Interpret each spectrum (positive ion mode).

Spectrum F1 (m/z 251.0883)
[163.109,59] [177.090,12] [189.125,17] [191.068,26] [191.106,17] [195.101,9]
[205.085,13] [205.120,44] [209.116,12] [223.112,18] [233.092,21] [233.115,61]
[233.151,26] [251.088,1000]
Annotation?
Neutral losses: C2H4O2 to 191.068. Best ion formula, uncertain: C11H16NaO5+. This ion alone may not settle the call. Observed at 4.6 min.

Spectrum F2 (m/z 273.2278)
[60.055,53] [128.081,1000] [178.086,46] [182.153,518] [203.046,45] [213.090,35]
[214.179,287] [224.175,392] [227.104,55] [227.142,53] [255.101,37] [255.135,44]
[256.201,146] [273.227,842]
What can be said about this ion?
Neutral losses: NH3 to 256.201. Fragments: 182.153 C11H20NO+, 128.081 C5H10N3O+. Likely formula C13H28N4O2 ([M+H]+, ion C13H29N4O2+). Observed at 4.6 min.
Possible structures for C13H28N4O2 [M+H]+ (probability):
  3-carbamimidamido-N-(2-methoxyheptyl)-2-methylpropanamide, CCCCCC(CNC(=O)C(C)CNC(=N)N)OC: 0.20
  CCCCCC(CNC(=O)C(C)CNC=NN)OC: 0.17
  other: 0.63

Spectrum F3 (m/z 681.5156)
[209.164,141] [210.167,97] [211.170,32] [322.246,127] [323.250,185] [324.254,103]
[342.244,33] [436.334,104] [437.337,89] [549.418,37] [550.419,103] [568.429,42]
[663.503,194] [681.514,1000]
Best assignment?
Neutral losses: H2O to 663.503. Best ion formula, uncertain: C36H67N6O6+. The selected precursor is its M+2 isotope peak. Observed at 4.6 min.

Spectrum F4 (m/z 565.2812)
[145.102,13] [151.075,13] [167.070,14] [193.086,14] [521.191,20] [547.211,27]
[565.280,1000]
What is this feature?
Ion formula C24H46NaO13+; adduct and structure open. This ion alone may not settle the call. Observed at 4.7 min.

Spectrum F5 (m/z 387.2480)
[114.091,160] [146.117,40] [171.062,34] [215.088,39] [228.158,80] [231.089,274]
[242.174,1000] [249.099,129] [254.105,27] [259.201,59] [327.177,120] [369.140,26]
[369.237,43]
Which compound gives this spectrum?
Likely formula C19H34N2O6 ([M+H]+, ion C19H35N2O6+). This scan alone may not settle the call. Observed at 4.7 min.
Possible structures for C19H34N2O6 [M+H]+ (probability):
  COC(=O)CCCCCNC(=O)CCCCCNC(=O)CCCCC(=O)O (in silico): 0.13
  other: 0.87

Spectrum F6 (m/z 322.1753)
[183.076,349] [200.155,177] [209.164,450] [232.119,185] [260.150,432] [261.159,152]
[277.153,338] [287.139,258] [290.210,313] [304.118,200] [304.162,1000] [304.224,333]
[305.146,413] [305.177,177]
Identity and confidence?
Neutral losses: H2O + NH3 to 287.139, CH3NO to 277.153. Formula: undetermined. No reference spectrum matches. Observed at 4.7 min.

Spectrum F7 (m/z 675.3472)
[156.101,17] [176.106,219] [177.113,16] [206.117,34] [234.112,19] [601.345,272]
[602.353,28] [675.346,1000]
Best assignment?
Neutral losses: C2H2O3 to 601.345. Low-mass fragments fit 156.101 C8H14NO2+. Formula: undetermined. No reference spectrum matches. Observed at 4.9 min.

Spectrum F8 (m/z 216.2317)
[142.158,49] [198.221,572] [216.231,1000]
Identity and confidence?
Neutral losses: H2O to 198.221. Peaks explained: 198.221 C13H28N+, 142.158 C9H20N+. Tentatively the lipid SPB 13:0;O (C13H29NO, [M+H]+). Observed at 4.9 min.

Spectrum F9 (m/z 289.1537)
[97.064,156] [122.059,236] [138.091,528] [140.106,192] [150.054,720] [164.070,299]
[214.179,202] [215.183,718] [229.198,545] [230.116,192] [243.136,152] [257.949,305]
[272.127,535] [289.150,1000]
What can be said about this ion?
Neutral losses: NH3 to 272.127. Low-mass fragments fit 140.106 C8H14NO+, 138.091 C8H12NO+, 122.059 C7H8NO+, 97.064 C6H9O+. Formula: undetermined. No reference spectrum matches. Observed at 5.0 min.

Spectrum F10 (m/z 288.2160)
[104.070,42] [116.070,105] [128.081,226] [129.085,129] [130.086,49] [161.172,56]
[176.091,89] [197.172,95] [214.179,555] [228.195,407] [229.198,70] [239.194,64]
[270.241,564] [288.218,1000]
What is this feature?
Neutral losses: C2H4O2 to 228.195. Ion formula C15H30NO4+; adduct and structure open. This scan alone may not settle the call. Observed at 5.0 min.

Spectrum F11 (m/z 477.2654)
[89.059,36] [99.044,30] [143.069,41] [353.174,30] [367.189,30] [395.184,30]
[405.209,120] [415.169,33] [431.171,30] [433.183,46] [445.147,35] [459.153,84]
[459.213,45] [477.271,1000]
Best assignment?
Low-mass fragments fit 143.069 C7H11O3+, 99.044 C5H7O2+, 89.059 C4H9O2+. Formula: undetermined. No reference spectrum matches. Observed at 5.1 min.

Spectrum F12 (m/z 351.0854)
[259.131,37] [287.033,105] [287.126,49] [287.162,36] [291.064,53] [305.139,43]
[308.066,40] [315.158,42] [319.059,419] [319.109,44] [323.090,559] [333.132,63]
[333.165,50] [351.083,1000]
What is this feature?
Neutral losses: CO to 323.090, CH4O to 319.059. Formula candidates: C20H15O6+, score 0.87; C12H21N2O6P2+, score 0.09. The first would be C20H14O6 as [M+H]+. Assuming C20H15O6+: fragments: 323.090 C19H15O5+, 319.059 C19H11O5+, 291.064 C18H11O4+. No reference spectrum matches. Observed at 5.1 min.

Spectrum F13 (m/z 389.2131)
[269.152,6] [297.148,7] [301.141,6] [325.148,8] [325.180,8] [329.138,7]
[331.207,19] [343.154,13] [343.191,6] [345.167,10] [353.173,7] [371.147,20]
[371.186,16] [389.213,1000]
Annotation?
Best ion formula, uncertain: C17H34NaO8+. This scan alone may not settle the call. Observed at 5.4 min.

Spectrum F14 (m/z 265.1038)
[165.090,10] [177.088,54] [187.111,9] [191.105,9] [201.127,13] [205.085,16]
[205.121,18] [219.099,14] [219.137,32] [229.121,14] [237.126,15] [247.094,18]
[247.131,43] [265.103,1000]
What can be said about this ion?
Neutral losses: H2O to 247.094. Ion formula C12H18NaO5+; adduct and structure open. This ion alone may not settle the call. Observed at 5.4 min.

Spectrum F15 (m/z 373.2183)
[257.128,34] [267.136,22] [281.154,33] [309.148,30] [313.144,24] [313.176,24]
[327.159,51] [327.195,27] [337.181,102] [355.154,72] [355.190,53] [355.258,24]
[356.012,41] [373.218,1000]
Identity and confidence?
Probably not a sample metabolite as such: calcium adduct ion, CaC17H37N2O2S+. Observed at 5.5 min.

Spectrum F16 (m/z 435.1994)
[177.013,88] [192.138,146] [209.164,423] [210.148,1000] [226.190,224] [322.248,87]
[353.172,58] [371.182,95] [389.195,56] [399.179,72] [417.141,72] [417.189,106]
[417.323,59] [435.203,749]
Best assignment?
Neutral losses: H2O to 417.189. Formula: undetermined. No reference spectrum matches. Observed at 5.7 min.

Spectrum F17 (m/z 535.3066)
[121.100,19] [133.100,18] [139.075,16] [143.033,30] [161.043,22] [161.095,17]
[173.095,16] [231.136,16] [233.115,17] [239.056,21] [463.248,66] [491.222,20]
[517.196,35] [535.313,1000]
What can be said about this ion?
Low-mass fragments fit 173.095 C12H13O+, 161.043 C6H9O5+, 143.033 C6H7O4+, 139.075 C8H11O2+. Formula: undetermined. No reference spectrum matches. Observed at 5.8 min.

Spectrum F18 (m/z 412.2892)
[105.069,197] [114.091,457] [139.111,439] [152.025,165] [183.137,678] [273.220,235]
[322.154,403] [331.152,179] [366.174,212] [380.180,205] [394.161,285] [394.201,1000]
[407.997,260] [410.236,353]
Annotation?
Low-mass fragments fit 139.111 C9H15O+, 114.091 C6H12NO+, 105.069 C8H9+. Formula: undetermined. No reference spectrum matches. Observed at 6.0 min.

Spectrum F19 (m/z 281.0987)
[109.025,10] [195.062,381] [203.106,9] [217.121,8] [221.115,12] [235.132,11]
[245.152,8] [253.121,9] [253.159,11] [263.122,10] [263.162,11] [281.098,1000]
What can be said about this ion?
Likely formula C12H18O6 ([M+Na]+, ion C12H18NaO6+). Observed at 6.0 min.
Possible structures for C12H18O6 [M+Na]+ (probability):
  4,8,12-trimethyl-1,5,9-trioxacyclododecane-2,6,10-trione, CC1CC(=O)OC(C)CC(=O)OC(C)CC(=O)O1: 0.20
  CC(=O)C1(C)CC2(O)OC(C)(C(C)=O)OC2(C)O1: 0.09
  3,8,12-trimethyl-1,5,9-trioxacyclododecane-2,6,10-trione, CC1CC(=O)OCC(C)C(=O)OC(C)CC(=O)O1: 0.05
  other: 0.66

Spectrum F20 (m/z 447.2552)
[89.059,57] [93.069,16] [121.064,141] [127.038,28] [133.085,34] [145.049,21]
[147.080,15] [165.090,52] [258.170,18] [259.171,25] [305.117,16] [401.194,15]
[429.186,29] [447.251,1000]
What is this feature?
Likely formula C20H40O9 ([M+Na]+, ion C20H40NaO9+). This ion alone may not settle the call. Observed at 6.1 min.

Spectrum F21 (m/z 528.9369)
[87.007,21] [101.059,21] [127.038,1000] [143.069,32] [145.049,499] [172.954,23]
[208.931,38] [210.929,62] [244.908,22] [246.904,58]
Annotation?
Low-mass fragments fit 145.049 C6H9O4+, 127.038 C6H7O3+. Formula: undetermined. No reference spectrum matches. Observed at 6.3 min.

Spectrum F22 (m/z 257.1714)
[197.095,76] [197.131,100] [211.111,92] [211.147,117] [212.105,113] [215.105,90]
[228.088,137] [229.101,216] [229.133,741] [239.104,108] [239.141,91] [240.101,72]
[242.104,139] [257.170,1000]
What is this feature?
Formula: undetermined. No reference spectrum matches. Observed at 6.4 min.

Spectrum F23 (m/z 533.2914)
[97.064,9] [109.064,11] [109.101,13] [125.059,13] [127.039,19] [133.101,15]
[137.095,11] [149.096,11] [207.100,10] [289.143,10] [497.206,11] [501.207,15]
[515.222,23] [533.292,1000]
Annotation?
Best ion formula, uncertain: C24H46NaO11+. This ion alone may not settle the call. Observed at 6.4 min.

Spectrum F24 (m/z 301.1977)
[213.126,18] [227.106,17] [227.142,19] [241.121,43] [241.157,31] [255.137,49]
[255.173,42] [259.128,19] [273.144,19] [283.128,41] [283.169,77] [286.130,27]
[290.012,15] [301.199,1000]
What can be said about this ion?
Formula: undetermined. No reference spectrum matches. Observed at 6.5 min.

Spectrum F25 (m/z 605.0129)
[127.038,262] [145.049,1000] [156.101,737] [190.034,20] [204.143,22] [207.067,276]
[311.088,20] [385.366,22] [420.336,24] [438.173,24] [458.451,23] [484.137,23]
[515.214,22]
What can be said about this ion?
Low-mass fragments fit 156.101 C8H14NO2+, 145.049 C6H9O4+, 127.038 C6H7O3+. Formula: undetermined. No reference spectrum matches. Observed at 6.6 min.

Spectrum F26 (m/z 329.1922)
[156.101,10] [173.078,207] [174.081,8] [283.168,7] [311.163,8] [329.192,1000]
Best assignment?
Best ion formula, uncertain: C15H30NaO6+. Observed at 6.7 min.

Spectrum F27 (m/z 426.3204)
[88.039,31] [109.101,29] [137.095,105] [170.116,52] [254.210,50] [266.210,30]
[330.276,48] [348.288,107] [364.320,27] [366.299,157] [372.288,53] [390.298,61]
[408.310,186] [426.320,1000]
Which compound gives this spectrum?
Neutral losses: H2O to 408.310, 2 H2O to 390.298, 3 H2O to 372.288, C2H4O2 to 366.299. Likely formula C24H43NO5 ([M+H]+, ion C24H44NO5+). Observed at 6.7 min.

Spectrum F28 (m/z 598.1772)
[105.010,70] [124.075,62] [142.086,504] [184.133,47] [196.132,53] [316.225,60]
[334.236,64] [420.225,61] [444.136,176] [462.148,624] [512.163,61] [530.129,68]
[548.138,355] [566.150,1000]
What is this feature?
Neutral losses: CH4O to 566.150. Low-mass fragments fit 142.086 C7H12NO2+, 124.075 C7H10NO+. Formula: undetermined. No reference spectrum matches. Observed at 6.9 min.

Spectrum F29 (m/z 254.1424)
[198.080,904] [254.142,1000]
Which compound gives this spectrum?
Neutral losses: C4H8 to 198.080. Likely Irgarol, CSc1nc(NC2CC2)nc(NC(C)(C)C)n1 (C11H19N5S, [M+H]+). This scan alone may not settle the call. Observed at 6.9 min.
Possible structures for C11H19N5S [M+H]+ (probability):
  Irgarol, CSc1nc(NC2CC2)nc(NC(C)(C)C)n1: 0.87
  other: 0.13

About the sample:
Source given for the study: environmental samples
Instrument: LTQ Orbitrap Elite
Study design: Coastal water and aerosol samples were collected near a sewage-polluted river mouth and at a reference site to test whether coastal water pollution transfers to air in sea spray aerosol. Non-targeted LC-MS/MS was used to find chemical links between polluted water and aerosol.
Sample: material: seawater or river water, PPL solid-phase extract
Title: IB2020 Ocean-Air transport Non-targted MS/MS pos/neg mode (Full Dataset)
